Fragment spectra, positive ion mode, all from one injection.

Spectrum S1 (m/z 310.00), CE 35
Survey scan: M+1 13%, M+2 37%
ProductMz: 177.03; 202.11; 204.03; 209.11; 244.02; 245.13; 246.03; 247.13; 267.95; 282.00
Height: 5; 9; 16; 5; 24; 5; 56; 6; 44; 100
Likely inorganic or metal-containing ion. A better scan would help confirm this. Retention 0.8 min.

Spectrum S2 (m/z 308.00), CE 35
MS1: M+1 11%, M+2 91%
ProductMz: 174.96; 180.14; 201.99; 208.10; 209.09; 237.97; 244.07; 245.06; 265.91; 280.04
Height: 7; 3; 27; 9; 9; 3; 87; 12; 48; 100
Likely inorganic or metal-containing ion. A better scan would help confirm this. Retention 0.8 min.

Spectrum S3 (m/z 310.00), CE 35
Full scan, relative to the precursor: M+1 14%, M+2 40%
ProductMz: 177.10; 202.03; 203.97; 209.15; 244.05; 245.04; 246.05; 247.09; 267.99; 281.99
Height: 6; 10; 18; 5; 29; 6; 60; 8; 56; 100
Likely inorganic or metal-containing ion. A better scan would help confirm this. Retention 1.0 min.

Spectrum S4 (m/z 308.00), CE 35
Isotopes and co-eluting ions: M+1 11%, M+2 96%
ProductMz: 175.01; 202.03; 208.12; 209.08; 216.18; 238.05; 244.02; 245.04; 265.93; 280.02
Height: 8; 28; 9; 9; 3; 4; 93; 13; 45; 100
Likely inorganic or metal-containing ion. A better scan would help confirm this. Retention 0.8 min.

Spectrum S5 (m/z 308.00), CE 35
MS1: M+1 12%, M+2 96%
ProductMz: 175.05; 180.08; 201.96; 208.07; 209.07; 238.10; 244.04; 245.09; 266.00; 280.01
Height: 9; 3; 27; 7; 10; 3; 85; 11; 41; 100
Likely inorganic or metal-containing ion. A better scan would help confirm this. Retention 1.0 min.

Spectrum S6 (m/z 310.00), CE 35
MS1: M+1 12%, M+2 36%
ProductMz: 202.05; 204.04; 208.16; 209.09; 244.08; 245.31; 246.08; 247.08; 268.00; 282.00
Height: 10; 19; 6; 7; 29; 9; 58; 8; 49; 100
Likely inorganic or metal-containing ion. A better scan would help confirm this. Retention 0.9 min.

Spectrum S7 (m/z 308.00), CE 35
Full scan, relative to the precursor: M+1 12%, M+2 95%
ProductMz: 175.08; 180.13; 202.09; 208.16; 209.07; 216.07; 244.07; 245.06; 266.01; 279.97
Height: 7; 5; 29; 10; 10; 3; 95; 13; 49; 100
Likely inorganic or metal-containing ion. A better scan would help confirm this. Retention 0.9 min.

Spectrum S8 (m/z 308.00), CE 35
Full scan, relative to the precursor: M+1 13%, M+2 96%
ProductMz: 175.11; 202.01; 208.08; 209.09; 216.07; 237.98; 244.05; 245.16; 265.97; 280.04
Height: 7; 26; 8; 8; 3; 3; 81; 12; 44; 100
Likely inorganic or metal-containing ion. A better scan would help confirm this. Retention 0.9 min.

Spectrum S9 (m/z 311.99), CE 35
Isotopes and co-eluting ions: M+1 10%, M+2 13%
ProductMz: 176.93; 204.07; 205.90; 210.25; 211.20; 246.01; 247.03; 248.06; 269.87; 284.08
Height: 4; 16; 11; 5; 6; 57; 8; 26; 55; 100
Likely inorganic or metal-containing ion. A better scan would help confirm this. Retention 0.8 min.

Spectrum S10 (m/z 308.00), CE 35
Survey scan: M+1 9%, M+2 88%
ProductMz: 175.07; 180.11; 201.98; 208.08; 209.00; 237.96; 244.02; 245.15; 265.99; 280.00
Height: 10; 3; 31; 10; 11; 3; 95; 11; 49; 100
Likely inorganic or metal-containing ion. A better scan would help confirm this. Retention 0.8 min.

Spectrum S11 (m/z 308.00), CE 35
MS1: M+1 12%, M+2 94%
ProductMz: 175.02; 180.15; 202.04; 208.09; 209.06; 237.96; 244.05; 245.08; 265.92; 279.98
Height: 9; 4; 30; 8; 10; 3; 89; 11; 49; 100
Likely inorganic or metal-containing ion. Retention 1.1 min.

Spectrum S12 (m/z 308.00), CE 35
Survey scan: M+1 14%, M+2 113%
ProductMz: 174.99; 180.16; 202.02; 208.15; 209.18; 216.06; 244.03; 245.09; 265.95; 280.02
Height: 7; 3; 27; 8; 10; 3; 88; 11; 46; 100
Likely inorganic or metal-containing ion. A better scan would help confirm this. Retention 0.9 min.

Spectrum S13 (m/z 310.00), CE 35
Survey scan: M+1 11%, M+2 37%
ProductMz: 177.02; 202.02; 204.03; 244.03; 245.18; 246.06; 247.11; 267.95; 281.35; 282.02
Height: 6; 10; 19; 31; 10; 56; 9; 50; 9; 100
Likely inorganic or metal-containing ion. A better scan would help confirm this. Retention 0.7 min.

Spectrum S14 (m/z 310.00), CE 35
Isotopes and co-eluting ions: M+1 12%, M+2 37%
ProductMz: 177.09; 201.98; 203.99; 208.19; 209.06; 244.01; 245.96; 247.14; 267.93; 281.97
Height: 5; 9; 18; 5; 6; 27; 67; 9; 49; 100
Likely inorganic or metal-containing ion. A better scan would help confirm this. Retention 1.0 min.

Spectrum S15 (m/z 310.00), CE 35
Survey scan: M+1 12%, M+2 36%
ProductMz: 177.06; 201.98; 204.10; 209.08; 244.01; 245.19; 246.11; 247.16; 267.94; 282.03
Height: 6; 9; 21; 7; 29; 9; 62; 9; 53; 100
Likely inorganic or metal-containing ion. A better scan would help confirm this. Retention 1.2 min.

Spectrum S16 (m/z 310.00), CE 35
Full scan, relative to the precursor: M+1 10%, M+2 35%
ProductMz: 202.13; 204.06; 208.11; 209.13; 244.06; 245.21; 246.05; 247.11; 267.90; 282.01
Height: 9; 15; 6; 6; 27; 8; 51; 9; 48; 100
Likely inorganic or metal-containing ion. A better scan would help confirm this. Retention 1.0 min.

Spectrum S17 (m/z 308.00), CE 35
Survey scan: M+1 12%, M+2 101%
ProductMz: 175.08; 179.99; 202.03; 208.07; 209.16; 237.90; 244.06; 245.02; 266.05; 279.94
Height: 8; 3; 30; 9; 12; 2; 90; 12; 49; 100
Likely inorganic or metal-containing ion. A better scan would help confirm this. Retention 0.8 min.

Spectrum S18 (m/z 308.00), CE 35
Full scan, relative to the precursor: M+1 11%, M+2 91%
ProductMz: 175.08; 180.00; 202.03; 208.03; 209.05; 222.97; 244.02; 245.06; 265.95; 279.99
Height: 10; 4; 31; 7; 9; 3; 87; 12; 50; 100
Likely inorganic or metal-containing ion. A better scan would help confirm this. Retention 1.1 min.

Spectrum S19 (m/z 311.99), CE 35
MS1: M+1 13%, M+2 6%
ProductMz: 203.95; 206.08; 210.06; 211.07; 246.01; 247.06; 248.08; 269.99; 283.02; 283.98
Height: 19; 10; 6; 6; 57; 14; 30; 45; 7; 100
Likely inorganic or metal-containing ion. A better scan would help confirm this. Retention 1.2 min.

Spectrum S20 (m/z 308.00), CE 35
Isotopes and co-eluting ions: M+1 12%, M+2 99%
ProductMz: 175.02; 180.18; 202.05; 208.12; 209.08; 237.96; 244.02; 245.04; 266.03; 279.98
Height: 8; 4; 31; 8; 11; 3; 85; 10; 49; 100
Likely inorganic or metal-containing ion. A better scan would help confirm this. Retention 1.2 min.

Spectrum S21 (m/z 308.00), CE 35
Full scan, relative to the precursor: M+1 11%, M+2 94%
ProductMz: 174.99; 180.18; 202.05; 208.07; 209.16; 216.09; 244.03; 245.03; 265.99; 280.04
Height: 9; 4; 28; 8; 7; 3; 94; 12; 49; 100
Likely inorganic or metal-containing ion. A better scan would help confirm this. Retention 1.0 min.

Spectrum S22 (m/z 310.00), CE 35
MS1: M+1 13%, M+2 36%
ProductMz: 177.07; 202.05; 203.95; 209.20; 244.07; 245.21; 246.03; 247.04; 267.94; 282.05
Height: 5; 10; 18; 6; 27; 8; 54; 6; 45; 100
Likely inorganic or metal-containing ion. A better scan would help confirm this. Retention 1.0 min.

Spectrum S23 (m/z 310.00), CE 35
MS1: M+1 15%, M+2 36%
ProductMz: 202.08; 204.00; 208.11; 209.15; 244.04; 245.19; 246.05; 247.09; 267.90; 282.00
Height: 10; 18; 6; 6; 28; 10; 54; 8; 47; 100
Likely inorganic or metal-containing ion. A better scan would help confirm this. Retention 0.9 min.

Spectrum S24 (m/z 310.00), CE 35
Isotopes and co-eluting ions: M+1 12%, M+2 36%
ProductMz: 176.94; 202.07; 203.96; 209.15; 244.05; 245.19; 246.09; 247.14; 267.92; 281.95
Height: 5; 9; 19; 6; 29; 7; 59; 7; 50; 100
Likely inorganic or metal-containing ion. A better scan would help confirm this. Retention 0.8 min.

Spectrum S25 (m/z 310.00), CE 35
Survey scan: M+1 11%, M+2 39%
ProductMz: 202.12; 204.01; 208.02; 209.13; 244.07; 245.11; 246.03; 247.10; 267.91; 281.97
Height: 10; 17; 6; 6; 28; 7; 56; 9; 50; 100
Likely inorganic or metal-containing ion. A better scan would help confirm this. Retention 0.8 min.

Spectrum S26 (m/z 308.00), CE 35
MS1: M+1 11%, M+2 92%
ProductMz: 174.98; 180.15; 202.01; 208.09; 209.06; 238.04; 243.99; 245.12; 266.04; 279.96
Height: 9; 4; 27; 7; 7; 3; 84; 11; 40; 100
Likely inorganic or metal-containing ion. A better scan would help confirm this. Retention 0.7 min.

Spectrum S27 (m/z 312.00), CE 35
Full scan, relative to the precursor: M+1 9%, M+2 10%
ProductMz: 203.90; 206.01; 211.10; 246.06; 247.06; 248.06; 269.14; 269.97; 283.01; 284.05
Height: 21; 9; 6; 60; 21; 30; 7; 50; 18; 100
Likely inorganic or metal-containing ion. A better scan would help confirm this. Retention 0.8 min.

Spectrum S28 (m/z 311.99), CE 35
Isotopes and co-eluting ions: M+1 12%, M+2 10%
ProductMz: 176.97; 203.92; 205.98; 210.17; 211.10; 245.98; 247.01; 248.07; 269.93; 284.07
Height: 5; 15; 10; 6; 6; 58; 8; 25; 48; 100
Likely inorganic or metal-containing ion. A better scan would help confirm this. Retention 0.7 min.

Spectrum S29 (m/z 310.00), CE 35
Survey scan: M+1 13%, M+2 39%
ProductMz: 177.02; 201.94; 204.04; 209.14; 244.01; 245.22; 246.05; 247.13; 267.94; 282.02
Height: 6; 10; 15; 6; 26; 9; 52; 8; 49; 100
Likely inorganic or metal-containing ion. A better scan would help confirm this. Retention 0.9 min.

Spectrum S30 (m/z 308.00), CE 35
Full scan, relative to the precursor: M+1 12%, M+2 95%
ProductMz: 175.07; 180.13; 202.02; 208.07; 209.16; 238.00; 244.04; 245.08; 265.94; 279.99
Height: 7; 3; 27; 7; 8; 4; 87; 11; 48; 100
Likely inorganic or metal-containing ion. A better scan would help confirm this. Retention 1.1 min.

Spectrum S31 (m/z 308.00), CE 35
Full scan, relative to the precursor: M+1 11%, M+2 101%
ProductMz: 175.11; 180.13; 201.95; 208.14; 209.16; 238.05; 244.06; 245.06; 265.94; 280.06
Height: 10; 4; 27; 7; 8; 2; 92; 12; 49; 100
Likely inorganic or metal-containing ion. A better scan would help confirm this. Retention 1.1 min.

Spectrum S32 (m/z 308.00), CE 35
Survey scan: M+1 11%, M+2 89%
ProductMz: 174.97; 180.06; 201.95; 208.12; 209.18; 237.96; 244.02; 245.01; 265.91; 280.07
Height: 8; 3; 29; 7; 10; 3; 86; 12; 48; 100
Likely inorganic or metal-containing ion. A better scan would help confirm this. Retention 0.8 min.

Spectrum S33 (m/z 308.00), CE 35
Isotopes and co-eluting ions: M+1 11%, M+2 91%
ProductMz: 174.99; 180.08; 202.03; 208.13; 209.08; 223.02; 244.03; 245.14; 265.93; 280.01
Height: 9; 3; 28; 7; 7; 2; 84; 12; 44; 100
Likely inorganic or metal-containing ion. A better scan would help confirm this. Retention 1.0 min.

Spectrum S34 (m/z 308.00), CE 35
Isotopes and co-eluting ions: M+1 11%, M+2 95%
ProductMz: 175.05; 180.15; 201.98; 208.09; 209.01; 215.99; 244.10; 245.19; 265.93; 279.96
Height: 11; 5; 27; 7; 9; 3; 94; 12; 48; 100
Likely inorganic or metal-containing ion. A better scan would help confirm this. Retention 1.0 min.

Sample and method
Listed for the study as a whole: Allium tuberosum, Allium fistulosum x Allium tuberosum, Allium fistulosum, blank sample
Acquired on: LTQ-FT (Thermo Fisher Scientific)
Sample: tissue: leaf; cultivar: Kinumidori; organism: Allium tuberosum
Dataset: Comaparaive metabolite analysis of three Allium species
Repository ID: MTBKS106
